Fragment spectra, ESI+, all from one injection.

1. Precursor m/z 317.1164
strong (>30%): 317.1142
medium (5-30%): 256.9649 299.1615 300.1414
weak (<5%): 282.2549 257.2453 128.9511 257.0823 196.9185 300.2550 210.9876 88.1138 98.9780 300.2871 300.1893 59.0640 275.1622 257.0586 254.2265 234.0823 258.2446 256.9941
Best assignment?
Tentative composition C16H22KO4+. This ion alone may not settle the call. RT = 6.0 min

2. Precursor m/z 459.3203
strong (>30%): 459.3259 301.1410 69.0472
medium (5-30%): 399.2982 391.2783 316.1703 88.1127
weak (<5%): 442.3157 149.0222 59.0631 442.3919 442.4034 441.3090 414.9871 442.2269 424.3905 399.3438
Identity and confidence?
Neutral losses: C2H4O2 to 399.2982. Small ions: 88.1127 C5H14N+. RT = 6.0 min

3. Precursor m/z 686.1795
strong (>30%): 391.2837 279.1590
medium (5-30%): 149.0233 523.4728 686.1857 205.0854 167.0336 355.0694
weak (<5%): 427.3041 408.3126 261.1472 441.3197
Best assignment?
Reads as siloxane background ion. A better scan would help confirm this. (p = 0.89). RT = 6.3 min

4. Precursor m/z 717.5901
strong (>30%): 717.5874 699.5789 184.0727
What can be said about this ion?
Ion C40H82N2O6P+, likely [M+H]+ of C40H81N2O6P; structure open. Likely class: Sphingolipids. (p = 0.81). RT = 6.4 min.
Peak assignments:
- 717.5874 precursor
- 699.5789 C40H80N2O5P+ (loss of H2O)
- 184.0727 C5H15NO4P+

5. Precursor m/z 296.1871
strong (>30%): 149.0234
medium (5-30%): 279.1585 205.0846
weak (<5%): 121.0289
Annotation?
Likely Dibutyl phthalate, CCCCOC(=O)c1ccccc1C(=O)OCCCC or a close isomer (C16H22O4, [M+NH4]+). Likely class: Benzene and substituted derivatives. (p = 0.90). RT = 6.4 min.
Peak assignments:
- 279.1585 C16H23O4+ (loss of NH3)
- 149.0234 C8H5O3+
Structure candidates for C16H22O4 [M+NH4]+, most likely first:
- Dibutyl phthalate, CCCCOC(=O)c1ccccc1C(=O)OCCCC: 0.45
- Diisobutyl phthalate, CC(C)COC(=O)c1ccccc1C(=O)OCC(C)C: 0.03
- not listed: 0.52

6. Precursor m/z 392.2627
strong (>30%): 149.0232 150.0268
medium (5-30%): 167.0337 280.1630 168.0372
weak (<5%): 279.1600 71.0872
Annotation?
Tentative composition C19H38NO7+. This spectrum alone may not be enough to confirm it. (p = 0.55). RT = 6.7 min.
Peak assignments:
- 279.1600 C16H23O4+
- 167.0337 C8H7O4+
- 149.0232 C8H5O3+

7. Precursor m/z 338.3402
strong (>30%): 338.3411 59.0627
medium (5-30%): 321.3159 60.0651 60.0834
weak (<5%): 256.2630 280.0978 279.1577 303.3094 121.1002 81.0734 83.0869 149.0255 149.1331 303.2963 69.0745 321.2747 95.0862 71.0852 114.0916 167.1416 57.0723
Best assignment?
Composition C22H44NO+; not identified further. RT = 6.7 min

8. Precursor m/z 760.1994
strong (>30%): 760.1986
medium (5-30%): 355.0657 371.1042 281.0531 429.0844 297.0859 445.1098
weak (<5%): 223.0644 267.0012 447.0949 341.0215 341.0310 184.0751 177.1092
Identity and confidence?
Reads as siloxane background ion. (p = 0.95). RT = 6.9 min

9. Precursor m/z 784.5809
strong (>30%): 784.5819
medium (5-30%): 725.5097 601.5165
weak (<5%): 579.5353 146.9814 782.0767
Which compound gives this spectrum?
Tentatively the lipid PC 34:0 (C42H84NO8P, [M+Na]+). (p = 0.62). RT = 7.0 min.
Peak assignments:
- 784.5819 precursor
- 725.5097 C39H75NaO8P+ (loss of C3H9N)
- 146.9814 C2H5NaO4P+

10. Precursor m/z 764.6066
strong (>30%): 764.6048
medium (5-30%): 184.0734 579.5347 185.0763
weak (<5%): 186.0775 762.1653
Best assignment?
Tentatively the lipid PC 34:0 (C42H84NO8P, [M+H]+). The selected precursor is its M+2 isotope peak. (p = 0.68). RT = 7.1 min

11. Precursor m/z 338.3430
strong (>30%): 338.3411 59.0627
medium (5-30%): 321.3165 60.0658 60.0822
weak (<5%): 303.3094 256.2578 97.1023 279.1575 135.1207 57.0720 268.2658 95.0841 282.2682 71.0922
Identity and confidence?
Composition C22H44NO+; not identified further. A better scan would help confirm this. RT = 7.5 min

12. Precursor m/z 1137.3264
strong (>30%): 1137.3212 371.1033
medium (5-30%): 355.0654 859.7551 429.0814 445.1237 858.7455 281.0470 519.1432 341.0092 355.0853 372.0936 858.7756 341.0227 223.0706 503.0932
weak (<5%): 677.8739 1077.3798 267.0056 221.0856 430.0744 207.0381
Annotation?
Reads as siloxane background ion. (p = 0.95). RT = 10.7 min

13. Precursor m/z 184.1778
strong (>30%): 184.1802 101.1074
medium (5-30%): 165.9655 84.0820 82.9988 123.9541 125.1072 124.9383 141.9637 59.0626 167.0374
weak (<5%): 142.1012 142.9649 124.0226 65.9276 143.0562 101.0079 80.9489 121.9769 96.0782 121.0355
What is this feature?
Unknown. RT = 11.2 min

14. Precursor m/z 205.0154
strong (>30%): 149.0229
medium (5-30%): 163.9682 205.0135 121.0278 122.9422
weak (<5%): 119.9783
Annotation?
Ion C10H5O5+, likely [M+H]+ of C10H4O5; structure open. (p = 0.74). RT = 11.3 min.
Peak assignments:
- 205.0135 precursor
- 149.0229 C8H5O3+ (loss of C2O2)
- 121.0278 C7H5O2+ (loss of C3O3)
Structure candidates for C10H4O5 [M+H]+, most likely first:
- c1ccc2c(c1)Oc1c3oc(c1O2)OO3: 0.12
- not listed: 0.88

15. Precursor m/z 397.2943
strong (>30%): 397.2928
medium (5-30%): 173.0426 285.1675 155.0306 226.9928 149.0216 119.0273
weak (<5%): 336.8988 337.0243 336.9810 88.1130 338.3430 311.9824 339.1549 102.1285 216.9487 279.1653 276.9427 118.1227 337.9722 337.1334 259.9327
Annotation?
Small ions: 118.1227 C6H16NO+, 102.1285 C6H16N+, 88.1130 C5H14N+. RT = 11.9 min

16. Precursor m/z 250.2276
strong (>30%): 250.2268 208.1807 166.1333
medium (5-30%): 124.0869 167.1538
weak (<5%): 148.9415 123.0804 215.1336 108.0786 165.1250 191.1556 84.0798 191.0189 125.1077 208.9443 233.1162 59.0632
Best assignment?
Ion C15H28N3+, likely [M+H]+ of C15H27N3; structure open. (p = 0.85). RT = 12.2 min.
Peak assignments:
- 250.2268 precursor
- 208.1807 C12H22N3+ (loss of C3H6)
- 167.1538 C10H19N2+ (loss of C5H9N)
- 166.1333 C9H16N3+ (loss of C6H12)
- 124.0869 C6H10N3+

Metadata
Method: QTOF positive mode
Material: lipid standards
Run type: standard
Project: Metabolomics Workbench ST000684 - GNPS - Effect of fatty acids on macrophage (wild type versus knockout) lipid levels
